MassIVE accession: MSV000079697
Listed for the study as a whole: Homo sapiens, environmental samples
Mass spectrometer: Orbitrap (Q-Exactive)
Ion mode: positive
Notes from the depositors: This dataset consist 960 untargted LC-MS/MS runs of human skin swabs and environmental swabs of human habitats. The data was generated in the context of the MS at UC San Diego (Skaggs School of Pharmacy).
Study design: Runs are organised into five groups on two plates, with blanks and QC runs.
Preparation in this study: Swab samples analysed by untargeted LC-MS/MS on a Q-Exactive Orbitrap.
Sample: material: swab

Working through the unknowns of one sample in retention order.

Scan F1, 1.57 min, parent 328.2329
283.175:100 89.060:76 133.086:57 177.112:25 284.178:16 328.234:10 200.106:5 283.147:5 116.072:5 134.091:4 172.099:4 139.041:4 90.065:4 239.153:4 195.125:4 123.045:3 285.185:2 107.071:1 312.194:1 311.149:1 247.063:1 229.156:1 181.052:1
[M+NH4]+ of C14H30O7; best candidate, uncertain: CCOCCOCCOCCOCCOCCOCCO. Likely class: Organooxygen compounds.
Peaks:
89.060 C4H9O2+
133.086 C6H13O3+
177.112 C8H17O4+
283.175 C12H27O7+ (loss of C2H7N)
328.234 C14H34NO7+ precursor
Possible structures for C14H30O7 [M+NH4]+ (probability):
CCOCCOCCOCCOCCOCCOCCO (62%)
not listed (38%)

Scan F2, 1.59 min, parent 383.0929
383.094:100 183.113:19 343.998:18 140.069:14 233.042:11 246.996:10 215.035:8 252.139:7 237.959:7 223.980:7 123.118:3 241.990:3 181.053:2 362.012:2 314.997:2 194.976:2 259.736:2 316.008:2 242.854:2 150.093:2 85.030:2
Tentative composition C15H20NaO10+. This scan alone may not settle the call.

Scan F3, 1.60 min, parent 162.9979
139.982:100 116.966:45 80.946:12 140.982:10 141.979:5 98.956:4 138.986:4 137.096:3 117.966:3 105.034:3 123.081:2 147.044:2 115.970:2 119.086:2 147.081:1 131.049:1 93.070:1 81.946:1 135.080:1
Likely inorganic or metal-containing ion.

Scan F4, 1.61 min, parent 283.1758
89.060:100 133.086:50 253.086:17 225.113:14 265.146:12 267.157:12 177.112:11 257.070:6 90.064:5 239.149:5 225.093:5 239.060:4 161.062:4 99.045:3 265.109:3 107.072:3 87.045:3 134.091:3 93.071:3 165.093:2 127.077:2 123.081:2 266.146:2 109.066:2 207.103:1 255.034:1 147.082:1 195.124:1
[M+H]+ of C12H26O7, probably Hexaethylene glycol, OCCOCCOCCOCCOCCOCCO. Likely class: Organooxygen compounds. This scan alone may not settle the call.
Peaks:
89.060 C4H9O2+ (*CCOCCO)
133.086 C6H13O3+ (*CCOCCOCCO)
177.112 C8H17O4+ (*CCOCCOCCOCCO)
239.149 C10H23O6+ (loss of C2H4O)
Possible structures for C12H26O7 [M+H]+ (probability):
Hexaethylene glycol, OCCOCCOCCOCCOCCOCCO (89%)
not listed (11%)

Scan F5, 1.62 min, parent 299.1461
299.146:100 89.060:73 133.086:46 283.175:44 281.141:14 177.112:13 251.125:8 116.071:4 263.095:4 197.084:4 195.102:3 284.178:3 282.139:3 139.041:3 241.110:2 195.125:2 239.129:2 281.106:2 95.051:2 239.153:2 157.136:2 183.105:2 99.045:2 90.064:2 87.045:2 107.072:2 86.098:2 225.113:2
Likely formula C13H24O6 ([M+Na]+, ion C13H24NaO6+). This scan alone may not settle the call.
Peaks:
89.060 C4H9O2+
133.086 C6H13O3+
177.112 C8H17O4+
195.102 C11H15O3+
251.125 C12H20NaO4+ (loss of CH4O2)
299.146 C13H24NaO6+ precursor

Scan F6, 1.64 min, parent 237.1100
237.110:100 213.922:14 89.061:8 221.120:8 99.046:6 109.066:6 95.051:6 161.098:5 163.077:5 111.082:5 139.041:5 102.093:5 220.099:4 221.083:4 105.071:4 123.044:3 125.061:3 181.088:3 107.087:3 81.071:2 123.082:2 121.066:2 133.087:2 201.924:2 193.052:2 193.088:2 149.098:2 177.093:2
Likely formula C11H18O4 ([M+Na]+, ion C11H18NaO4+).

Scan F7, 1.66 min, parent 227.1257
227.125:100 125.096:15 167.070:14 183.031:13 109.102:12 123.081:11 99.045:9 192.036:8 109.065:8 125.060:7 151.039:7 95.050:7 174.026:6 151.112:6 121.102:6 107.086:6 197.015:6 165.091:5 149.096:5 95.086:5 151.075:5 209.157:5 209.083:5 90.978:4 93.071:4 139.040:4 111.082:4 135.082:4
Ion formula C10H20NaO4+; adduct and structure open. Possibly formed in the source.

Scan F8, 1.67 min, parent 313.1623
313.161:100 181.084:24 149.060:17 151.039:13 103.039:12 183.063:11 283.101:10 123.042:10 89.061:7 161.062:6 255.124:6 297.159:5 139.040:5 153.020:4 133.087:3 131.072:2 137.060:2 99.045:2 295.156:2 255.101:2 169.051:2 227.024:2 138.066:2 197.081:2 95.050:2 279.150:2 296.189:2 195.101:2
Low-mass fragments fit 138.066 C6H8N3O+, 103.039 C4H7O3+, 95.050 C6H7O+. No confident formula. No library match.

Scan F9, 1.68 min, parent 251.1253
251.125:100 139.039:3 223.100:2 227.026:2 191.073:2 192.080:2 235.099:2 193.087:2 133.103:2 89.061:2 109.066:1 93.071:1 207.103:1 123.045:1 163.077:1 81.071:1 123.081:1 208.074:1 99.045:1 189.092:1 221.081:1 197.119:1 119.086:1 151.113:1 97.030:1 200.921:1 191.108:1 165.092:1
Likely formula C12H20O4 ([M+Na]+, ion C12H20NaO4+).

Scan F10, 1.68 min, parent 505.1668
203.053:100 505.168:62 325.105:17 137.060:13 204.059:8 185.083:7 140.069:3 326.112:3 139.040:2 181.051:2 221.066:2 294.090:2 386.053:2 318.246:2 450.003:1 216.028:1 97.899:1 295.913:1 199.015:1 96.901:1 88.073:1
[M+Na]+ of C23H30O11; a weak lead is Hovetrichoside A, COc1cc(C(CO)C(OC2OC(CO)C(O)C(O)C2O)c2ccc(O)c(OC)c2)ccc1O or something close to it. Likely class: Stilbenes.
Peaks:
137.060 C8H9O2+
203.053 C6H12NaO6+
325.105 C17H18NaO5+
505.168 C23H30NaO11+ precursor
Possible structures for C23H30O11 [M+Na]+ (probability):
Hovetrichoside A, COc1cc(C(CO)C(OC2OC(CO)C(O)C(O)C2O)c2ccc(O)c(OC)c2)ccc1O (61%)
not listed (39%)

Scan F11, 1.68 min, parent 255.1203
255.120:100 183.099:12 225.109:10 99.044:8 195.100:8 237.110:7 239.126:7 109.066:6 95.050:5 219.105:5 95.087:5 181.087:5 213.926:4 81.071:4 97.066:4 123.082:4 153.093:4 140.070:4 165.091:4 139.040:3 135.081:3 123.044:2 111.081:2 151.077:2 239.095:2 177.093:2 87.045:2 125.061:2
Tentative composition C11H20NaO5+. Another ion of the same compound would help confirm this.

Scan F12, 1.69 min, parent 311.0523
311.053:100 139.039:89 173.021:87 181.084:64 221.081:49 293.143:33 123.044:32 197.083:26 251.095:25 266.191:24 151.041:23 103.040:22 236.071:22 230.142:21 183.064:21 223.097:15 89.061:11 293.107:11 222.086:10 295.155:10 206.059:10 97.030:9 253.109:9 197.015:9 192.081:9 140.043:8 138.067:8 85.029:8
Ion formula C15H12NaO6+; adduct and structure open. Another ion of the same compound would help confirm this.

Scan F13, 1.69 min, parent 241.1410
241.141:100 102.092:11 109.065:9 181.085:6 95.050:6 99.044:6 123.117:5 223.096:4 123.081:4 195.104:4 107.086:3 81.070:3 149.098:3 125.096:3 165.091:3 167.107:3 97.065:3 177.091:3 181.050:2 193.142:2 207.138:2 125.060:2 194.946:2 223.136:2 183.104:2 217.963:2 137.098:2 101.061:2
Tentative composition C11H22NaO4+. This scan alone may not settle the call.

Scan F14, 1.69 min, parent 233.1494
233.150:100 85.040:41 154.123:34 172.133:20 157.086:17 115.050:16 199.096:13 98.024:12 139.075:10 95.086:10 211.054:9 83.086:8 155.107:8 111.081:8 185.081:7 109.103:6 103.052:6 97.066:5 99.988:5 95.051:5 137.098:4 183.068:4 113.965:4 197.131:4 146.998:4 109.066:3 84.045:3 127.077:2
Likely formula C10H20N2O4 ([M+H]+, ion C10H21N2O4+).
Peaks:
83.086 C6H11+
85.040 C3H5N2O+
95.086 C7H11+
98.024 C4H4NO2+
109.066 C7H9O+
111.081 C7H11O+
115.050 C4H7N2O2+
139.075 C8H11O2+ (loss of C2H10N2O2)
154.123 C9H16NO+ (loss of CH5NO3)
155.107 C9H15O2+ (loss of CH6N2O2)
157.086 C8H13O3+ (loss of C2H8N2O)
172.133 C9H18NO2+ (loss of CH3NO2)
233.150 C10H21N2O4+ precursor

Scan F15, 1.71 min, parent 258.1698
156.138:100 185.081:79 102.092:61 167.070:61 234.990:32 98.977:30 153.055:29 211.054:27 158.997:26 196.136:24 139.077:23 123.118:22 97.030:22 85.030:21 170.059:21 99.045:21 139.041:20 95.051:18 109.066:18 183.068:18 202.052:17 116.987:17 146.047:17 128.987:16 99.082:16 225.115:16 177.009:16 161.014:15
Ion formula C13H24NO4+; adduct and structure open. This scan alone may not settle the call. Some main peaks are unassigned, so the spectrum may be mixed.

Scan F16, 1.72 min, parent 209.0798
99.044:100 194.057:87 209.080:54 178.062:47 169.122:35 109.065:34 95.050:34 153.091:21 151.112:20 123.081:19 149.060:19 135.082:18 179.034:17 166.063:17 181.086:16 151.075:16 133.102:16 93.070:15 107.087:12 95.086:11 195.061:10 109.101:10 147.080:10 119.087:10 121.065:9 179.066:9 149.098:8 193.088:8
Likely formula C11H12O4 ([M+H]+, ion C11H13O4+).
Peaks:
93.070 C7H9+
95.050 C6H7O+
95.086 C7H11+
99.044 C5H7O2+
109.065 C7H9O+
109.101 C8H13+ (loss of C3O4)
121.065 C8H9O+ (loss of C3H4O3)
123.081 C8H11O+ (loss of C3H2O3)
147.080 C10H11O+ (loss of CH2O3)
149.060 C9H9O2+ (loss of C2H4O2)
151.075 C9H11O2+ (loss of C2H2O2)
153.091 C9H13O2+ (loss of C2O2)
166.063 C9H10O3+•
178.062 C10H10O3+•
179.034 C9H7O4+ (loss of C2H6)
181.086 C10H13O3+ (loss of CO)
194.057 C10H10O4+•
209.080 C11H13O4+ precursor
Possible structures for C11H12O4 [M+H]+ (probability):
4,6,7-trimethoxy-1-benzofuran, COc1cc(OC)c2ccoc2c1OC (21%)
4,5,7-trimethoxy-2-benzofuran, COc1cc(OC)c2cocc2c1OC (4%)
4,5,6-trimethoxy-1-benzofuran, COc1cc2occc2c(OC)c1OC (4%)
not listed (71%)

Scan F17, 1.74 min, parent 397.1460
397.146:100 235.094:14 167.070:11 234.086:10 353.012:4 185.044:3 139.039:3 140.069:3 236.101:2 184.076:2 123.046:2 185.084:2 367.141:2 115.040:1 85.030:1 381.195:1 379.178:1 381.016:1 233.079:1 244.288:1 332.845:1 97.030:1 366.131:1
Likely formula C17H26O9 ([M+Na]+, ion C17H26NaO9+).
Peaks:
139.039 C7H7O3+
167.070 C9H11O3+
185.044 C8H9O5+
234.086 C11H15NaO4+•
235.094 C11H16NaO4+
397.146 C17H26NaO9+ precursor
Possible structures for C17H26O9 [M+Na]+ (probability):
Dihydrosyringin, COc1cc(CCCO)cc(OC)c1OC1OC(CO)C(O)C(O)C1O (25%)
not listed (75%)

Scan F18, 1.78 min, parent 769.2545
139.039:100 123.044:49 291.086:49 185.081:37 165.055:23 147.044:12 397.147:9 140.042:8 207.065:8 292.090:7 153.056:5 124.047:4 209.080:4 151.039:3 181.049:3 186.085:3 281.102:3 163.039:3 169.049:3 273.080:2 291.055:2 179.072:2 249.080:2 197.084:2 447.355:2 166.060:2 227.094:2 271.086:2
Tentative composition C35H45O19+.
Peaks:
123.044 C7H7O2+
139.039 C7H7O3+
147.044 C9H7O2+
165.055 C9H9O3+
185.081 C9H13O4+
207.065 C11H11O4+
291.086 C15H15O6+

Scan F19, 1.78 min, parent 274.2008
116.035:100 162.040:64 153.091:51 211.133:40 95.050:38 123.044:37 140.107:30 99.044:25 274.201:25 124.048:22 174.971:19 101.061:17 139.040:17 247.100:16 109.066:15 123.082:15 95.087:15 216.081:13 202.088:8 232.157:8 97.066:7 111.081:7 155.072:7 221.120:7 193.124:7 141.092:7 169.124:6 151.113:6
Tentative composition C14H28NO4+. This scan alone may not settle the call.
Peaks:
95.050 C6H7O+
97.066 C6H9O+
99.044 C5H7O2+
111.081 C7H11O+
116.035 C4H6NO3+
123.044 C7H7O2+
140.107 C8H14NO+
211.133 C12H19O3+ (loss of C2H9NO)
274.201 C14H28NO4+ precursor
